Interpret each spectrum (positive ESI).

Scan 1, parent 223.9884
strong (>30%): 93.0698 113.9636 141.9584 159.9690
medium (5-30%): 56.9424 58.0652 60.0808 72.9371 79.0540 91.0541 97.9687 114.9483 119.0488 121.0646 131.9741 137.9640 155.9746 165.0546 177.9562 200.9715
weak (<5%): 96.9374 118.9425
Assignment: Reads as inorganic or metal-containing ion. Eluted at 8.6 min.

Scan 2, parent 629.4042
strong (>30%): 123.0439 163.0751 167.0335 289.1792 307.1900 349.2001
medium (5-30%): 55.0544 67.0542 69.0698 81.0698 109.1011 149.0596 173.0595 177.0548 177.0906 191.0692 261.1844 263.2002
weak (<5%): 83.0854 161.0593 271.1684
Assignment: Tentative composition C35H58NaO8+. Another ion of the same compound would help confirm this. Eluted at 8.6 min.

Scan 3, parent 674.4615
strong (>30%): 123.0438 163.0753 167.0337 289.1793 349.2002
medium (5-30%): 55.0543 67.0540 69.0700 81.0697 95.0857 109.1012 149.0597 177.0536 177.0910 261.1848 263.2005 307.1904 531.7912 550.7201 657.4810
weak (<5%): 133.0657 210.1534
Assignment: Fragments with one fitting formula: 109.1012 C8H13+, 95.0857 C7H11+, 69.0700 C5H9+, 67.0540 C5H7+, 55.0543 C4H7+. Eluted at 8.6 min.

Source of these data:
Organism: Mus musculus
Instrument: Q Exactive
Study: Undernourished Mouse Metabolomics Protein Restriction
